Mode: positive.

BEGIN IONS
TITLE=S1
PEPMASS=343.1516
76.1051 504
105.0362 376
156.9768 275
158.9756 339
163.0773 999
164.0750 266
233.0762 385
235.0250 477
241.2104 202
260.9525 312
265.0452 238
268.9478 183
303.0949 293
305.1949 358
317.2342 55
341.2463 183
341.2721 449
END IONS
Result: Ion formula C20H23O5+; adduct and structure open. This scan alone may not settle the call. Some main peaks are unassigned, so the spectrum may be mixed. Observed at 50 s.

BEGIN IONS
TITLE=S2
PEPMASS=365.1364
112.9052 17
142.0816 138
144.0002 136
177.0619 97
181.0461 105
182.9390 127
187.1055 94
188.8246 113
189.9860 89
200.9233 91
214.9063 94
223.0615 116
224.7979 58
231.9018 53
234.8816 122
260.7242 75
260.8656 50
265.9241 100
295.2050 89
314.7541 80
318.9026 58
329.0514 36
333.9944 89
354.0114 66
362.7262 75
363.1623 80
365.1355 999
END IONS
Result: Ion formula C20H22NaO5+; adduct and structure open. This ion alone may not settle the call. Observed at 52 s.

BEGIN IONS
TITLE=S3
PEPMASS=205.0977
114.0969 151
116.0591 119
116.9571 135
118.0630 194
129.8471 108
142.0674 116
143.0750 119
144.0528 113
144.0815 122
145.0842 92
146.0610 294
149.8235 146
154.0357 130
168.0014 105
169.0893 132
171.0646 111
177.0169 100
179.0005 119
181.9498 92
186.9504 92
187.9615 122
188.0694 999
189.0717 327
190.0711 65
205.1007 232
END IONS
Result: Ion formula C11H13N2O2+; adduct and structure open. Observed at 81 s.

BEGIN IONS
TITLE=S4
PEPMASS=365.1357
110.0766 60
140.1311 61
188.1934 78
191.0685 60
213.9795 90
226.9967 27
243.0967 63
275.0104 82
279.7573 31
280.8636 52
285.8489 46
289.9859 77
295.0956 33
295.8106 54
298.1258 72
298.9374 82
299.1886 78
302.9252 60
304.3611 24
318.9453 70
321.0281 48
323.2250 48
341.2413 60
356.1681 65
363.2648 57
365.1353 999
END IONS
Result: Tentative composition C20H22NaO5+. This ion alone may not settle the call. Observed at 89 s.

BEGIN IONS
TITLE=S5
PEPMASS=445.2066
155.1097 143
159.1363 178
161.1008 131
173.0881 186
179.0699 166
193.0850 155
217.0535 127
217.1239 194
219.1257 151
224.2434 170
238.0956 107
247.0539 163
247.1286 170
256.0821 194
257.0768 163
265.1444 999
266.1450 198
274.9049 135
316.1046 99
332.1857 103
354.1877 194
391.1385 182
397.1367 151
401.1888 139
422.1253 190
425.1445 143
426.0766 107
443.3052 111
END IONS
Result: Tentative composition C21H33O10+. Some main peaks are unassigned, so the spectrum may be mixed. Observed at 181 s.

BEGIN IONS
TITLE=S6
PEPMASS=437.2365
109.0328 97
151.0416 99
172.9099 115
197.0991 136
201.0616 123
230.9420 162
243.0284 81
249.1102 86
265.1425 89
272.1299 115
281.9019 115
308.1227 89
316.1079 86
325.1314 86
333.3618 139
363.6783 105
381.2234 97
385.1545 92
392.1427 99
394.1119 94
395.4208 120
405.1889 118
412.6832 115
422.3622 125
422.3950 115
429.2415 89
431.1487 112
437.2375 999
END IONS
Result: Tentative composition C18H38NaO10+. This ion alone may not settle the call. Some main peaks are unassigned, so the spectrum may be mixed. Observed at 188 s.

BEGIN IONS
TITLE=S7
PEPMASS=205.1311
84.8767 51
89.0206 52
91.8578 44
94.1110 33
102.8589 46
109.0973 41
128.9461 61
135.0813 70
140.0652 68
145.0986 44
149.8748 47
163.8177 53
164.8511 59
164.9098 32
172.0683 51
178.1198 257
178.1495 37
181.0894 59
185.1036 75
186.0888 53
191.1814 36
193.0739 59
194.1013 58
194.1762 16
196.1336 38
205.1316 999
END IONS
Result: Ion formula C10H18N2NaO+; adduct and structure open. This ion alone may not settle the call. Observed at 225 s.

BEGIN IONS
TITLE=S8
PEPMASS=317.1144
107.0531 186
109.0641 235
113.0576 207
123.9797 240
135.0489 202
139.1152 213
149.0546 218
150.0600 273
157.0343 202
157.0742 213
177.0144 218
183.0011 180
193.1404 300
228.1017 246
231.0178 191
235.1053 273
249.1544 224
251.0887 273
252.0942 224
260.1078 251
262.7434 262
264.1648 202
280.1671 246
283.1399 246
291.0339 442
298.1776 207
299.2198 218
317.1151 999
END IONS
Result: Tentative composition C15H22ClO5+. The call may need more than this one scan. Some main peaks are unassigned, so the spectrum may be mixed. Observed at 244 s.

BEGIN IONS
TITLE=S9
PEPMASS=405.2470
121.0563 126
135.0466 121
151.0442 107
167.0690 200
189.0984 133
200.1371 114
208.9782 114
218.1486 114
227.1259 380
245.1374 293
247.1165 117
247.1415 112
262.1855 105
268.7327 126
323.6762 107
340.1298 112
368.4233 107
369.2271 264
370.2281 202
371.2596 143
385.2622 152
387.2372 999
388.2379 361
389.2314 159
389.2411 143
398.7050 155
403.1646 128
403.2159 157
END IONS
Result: Ion formula C20H37O8+; adduct and structure open. This scan alone may not settle the call. Some main peaks are unassigned, so the spectrum may be mixed. Observed at 279 s.

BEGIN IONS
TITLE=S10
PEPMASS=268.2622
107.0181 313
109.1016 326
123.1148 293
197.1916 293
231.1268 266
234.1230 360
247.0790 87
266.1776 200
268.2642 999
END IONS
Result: Tentative composition C17H34NO+. This scan alone may not settle the call. Observed at 335 s.

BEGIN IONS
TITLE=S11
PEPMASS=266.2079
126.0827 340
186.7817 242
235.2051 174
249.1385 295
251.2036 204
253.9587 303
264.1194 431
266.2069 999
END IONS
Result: Tentative composition C14H29NNaO2+. This ion alone may not settle the call. Observed at 346 s.

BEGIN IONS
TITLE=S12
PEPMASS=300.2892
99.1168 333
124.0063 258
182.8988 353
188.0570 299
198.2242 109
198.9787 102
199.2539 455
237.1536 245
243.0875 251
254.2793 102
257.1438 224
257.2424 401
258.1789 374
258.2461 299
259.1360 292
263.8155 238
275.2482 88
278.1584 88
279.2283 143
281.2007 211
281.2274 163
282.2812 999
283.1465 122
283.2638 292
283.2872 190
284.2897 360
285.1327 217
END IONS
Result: Tentative composition C18H38NO2+. Some main peaks are unassigned, so the spectrum may be mixed. Observed at 348 s.

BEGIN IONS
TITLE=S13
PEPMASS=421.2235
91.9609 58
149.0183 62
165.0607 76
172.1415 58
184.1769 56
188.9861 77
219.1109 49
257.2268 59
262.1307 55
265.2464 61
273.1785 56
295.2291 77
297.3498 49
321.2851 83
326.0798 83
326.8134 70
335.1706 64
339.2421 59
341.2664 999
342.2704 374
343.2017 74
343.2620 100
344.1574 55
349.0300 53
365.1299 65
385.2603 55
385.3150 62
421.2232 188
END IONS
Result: Tentative composition C18H38NaO7S+. Observed at 395 s.
Ranked candidates for C18H38O7S [M+Na]+: 2-[2-(2-dodecoxyethoxy)ethoxy]ethyl hydrogen sulfate, CCCCCCCCCCCCOCCOCCOCCOS(=O)(=O)O: 38%; none of these: 62%

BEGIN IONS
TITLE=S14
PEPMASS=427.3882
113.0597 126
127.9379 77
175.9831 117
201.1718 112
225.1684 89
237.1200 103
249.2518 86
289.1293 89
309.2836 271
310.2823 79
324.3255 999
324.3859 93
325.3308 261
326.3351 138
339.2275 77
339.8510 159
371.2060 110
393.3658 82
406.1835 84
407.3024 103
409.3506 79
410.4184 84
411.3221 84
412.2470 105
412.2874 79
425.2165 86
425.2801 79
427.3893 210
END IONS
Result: Fragments: 324.3255 C21H42NO+, 113.0597 C6H9O2+. Tentative composition C25H51N2O3+. Observed at 407 s.

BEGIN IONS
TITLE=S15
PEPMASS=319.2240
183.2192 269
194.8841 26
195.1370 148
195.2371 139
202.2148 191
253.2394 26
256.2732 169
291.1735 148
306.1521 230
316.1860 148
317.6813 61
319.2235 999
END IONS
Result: Tentative composition C18H32NaO3+. This ion alone may not settle the call. Observed at 412 s.

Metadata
Sample origin: Homo sapiens
MS platform: maXis
Method: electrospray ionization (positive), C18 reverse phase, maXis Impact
Extract: ethanol-water (1:1)
Material: skin swab
Clinical group: healthy
Title: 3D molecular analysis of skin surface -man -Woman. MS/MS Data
